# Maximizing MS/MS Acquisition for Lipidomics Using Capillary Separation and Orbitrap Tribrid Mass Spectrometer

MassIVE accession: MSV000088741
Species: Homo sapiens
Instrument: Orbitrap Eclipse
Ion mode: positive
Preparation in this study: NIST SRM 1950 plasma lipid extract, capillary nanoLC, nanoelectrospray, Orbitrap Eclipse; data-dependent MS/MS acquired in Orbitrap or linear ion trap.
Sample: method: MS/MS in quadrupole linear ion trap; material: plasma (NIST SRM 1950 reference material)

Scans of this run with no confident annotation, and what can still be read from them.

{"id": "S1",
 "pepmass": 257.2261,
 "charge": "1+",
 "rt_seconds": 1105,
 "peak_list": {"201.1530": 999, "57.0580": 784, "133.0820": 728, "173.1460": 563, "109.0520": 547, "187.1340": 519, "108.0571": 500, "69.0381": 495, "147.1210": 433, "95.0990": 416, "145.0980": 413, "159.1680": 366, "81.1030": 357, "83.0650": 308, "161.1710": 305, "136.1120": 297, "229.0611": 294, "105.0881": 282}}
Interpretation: Unassigned.

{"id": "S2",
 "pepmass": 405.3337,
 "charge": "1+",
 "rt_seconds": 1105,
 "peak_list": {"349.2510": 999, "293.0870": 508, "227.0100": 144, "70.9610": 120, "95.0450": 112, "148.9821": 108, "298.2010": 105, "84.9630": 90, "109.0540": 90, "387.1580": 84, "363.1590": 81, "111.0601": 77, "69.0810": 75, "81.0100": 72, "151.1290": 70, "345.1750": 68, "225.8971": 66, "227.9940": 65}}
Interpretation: Best ion formula, uncertain: C24H46NaO3+. This ion alone may not settle the call.

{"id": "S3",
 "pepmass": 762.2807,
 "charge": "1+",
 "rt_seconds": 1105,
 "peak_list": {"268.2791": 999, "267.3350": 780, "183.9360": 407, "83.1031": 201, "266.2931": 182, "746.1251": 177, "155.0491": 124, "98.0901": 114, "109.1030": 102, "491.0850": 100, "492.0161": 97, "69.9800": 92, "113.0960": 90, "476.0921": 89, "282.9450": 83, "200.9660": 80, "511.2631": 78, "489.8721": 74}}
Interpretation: Not annotated.

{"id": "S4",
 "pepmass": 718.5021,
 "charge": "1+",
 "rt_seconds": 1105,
 "peak_list": {"184.0811": [999, "C5H14NO6+"], "185.0620": 163}}
Interpretation: Ion C38H73NO9P+, likely [M+H-H2O]+ of C38H74NO10P; structure open. A better scan would help confirm this. (p = 0.70)

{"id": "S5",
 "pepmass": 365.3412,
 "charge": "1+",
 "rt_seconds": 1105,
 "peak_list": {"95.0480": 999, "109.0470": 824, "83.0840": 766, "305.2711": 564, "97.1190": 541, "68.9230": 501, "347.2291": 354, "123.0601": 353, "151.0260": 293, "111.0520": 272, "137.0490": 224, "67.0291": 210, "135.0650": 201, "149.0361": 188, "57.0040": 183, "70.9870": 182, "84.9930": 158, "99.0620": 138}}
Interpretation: Best ion formula, uncertain: C24H45O2+.

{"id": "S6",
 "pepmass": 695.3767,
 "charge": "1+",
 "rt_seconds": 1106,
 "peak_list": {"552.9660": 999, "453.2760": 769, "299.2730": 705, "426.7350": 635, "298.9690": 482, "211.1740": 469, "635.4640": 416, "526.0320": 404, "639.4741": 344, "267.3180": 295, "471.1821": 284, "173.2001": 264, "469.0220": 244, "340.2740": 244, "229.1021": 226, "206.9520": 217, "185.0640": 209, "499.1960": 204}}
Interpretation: Unknown.

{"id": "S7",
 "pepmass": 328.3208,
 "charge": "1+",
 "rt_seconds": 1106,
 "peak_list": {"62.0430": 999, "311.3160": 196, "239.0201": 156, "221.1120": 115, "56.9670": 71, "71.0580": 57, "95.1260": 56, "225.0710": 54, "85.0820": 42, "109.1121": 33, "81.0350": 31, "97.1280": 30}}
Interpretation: Best ion formula, uncertain: C20H42NO2+. Much of the strong signal is not assigned to this ion.

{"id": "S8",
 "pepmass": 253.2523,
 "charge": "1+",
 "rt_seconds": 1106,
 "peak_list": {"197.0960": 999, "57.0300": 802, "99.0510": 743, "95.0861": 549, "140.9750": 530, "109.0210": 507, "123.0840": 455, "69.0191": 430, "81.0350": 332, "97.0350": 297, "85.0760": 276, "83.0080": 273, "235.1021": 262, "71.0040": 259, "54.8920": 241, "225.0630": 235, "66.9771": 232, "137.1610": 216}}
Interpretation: No annotation.

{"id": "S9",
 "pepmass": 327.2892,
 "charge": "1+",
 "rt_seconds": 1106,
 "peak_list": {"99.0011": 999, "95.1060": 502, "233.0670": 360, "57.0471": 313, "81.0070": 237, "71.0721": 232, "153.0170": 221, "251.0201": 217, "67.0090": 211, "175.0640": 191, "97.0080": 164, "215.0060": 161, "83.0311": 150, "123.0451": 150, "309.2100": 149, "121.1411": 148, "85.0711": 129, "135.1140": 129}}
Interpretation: Best ion formula, uncertain: C20H39O3+. A better scan would help confirm this.

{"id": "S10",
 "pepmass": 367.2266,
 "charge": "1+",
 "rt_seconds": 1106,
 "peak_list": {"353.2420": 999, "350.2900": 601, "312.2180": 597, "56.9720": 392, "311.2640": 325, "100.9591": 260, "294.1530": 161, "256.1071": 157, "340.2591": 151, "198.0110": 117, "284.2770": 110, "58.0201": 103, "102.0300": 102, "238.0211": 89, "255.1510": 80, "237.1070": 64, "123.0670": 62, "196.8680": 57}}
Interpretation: The ion is C24H31O3+. A better scan would help confirm this. Much of the strong signal is not assigned to this ion.

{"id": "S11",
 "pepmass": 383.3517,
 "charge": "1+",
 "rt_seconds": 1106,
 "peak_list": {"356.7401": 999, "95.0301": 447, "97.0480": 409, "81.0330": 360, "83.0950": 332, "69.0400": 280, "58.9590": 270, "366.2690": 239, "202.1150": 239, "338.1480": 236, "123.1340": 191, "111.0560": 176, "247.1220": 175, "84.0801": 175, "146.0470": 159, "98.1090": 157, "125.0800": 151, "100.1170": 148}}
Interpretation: Unassigned.

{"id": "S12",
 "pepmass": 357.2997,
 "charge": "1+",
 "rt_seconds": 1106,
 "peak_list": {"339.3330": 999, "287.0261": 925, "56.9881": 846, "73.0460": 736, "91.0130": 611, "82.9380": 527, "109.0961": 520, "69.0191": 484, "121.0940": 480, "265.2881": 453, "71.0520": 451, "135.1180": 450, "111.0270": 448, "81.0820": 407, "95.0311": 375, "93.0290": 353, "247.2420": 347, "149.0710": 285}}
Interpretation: Best ion formula, uncertain: C21H41O4+. Much of the strong signal is not assigned to this ion.

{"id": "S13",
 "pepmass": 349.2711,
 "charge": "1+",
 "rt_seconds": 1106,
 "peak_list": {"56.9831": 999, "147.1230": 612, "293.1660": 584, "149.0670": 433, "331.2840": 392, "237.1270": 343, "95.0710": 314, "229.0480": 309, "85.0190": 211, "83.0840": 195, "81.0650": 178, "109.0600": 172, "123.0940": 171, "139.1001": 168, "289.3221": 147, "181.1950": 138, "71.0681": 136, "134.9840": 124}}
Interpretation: Best ion formula, uncertain: C20H38NaO3+. This ion alone may not settle the call.

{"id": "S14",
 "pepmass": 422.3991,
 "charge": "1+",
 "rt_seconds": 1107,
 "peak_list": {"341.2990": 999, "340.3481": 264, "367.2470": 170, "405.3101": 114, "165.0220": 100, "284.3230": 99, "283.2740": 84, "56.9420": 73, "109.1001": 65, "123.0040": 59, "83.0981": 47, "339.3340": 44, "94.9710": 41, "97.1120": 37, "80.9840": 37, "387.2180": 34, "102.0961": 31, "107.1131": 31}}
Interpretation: The ion is C27H52NO2+. A better scan would help confirm this. Much of the strong signal is not assigned to this ion.

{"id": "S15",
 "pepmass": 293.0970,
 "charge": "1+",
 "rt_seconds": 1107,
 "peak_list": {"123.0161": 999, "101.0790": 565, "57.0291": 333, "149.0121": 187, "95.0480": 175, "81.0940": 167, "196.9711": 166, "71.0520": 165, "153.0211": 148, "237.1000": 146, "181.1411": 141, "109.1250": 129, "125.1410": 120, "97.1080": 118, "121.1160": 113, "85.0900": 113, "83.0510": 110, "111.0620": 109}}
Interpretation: Unassigned.

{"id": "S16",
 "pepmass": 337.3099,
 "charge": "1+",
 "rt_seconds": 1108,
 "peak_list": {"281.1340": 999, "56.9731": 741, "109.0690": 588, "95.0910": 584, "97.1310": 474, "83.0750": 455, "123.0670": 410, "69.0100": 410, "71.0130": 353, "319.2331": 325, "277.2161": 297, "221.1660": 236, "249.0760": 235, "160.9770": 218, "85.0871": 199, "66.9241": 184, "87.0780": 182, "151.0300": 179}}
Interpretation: Unassigned.

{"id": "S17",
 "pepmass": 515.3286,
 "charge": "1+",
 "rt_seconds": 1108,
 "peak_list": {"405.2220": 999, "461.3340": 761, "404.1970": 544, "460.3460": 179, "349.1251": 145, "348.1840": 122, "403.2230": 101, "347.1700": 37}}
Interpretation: Best ion formula, uncertain: C31H48O4P+. A better scan would help confirm this. Much of the strong signal is not assigned to this ion.

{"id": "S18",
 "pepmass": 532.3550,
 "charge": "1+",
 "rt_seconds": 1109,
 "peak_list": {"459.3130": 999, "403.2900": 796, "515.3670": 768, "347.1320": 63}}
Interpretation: Best ion formula, uncertain: C31H51NO4P+. This ion alone may not settle the call.

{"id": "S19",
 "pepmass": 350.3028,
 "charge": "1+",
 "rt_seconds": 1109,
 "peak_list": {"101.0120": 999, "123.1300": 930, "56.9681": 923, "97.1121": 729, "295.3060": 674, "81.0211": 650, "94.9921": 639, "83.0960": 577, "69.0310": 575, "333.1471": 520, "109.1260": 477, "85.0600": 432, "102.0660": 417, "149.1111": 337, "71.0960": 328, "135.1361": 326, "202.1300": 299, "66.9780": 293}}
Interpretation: Best ion formula, uncertain: C20H41NNaO2+. This ion alone may not settle the call. Much of the strong signal is not assigned to this ion.

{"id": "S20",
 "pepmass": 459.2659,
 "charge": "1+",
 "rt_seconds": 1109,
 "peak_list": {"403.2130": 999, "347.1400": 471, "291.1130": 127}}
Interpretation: Reads as siloxane background ion. A better scan would help confirm this. (p = 0.93)

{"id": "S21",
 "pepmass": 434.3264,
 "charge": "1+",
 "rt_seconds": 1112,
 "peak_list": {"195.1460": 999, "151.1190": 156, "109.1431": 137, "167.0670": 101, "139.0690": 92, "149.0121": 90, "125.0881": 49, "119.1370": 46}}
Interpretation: Best ion formula, uncertain: C26H44NO4+. A better scan would help confirm this. Much of the strong signal is not assigned to this ion.

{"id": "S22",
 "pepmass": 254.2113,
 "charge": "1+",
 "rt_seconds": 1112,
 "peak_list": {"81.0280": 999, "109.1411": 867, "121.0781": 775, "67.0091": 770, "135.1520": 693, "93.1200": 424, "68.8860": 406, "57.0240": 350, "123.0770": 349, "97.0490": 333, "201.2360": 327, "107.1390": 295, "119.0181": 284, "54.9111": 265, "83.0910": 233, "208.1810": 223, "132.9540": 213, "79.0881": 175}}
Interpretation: Best ion formula, uncertain: C15H28NO2+. Much of the strong signal is not assigned to this ion.

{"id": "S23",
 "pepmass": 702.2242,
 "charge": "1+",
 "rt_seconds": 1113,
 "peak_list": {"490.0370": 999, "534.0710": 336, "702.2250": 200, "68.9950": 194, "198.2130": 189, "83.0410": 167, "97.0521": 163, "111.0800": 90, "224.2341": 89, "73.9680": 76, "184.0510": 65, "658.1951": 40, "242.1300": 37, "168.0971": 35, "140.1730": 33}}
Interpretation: Not annotated.

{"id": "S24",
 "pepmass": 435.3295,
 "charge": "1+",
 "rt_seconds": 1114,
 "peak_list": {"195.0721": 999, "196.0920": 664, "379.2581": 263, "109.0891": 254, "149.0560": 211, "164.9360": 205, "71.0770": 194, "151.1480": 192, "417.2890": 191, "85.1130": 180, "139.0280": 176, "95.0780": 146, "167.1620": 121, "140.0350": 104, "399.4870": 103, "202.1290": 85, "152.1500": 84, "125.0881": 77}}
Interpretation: Unknown.

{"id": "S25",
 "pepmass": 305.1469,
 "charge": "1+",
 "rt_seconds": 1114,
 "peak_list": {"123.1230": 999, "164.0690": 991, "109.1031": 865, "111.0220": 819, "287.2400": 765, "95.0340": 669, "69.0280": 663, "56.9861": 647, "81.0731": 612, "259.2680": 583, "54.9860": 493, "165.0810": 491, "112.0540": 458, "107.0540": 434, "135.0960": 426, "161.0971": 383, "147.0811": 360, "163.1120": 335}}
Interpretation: Best ion formula, uncertain: C14H22N2NaO4+. This ion alone may not settle the call.
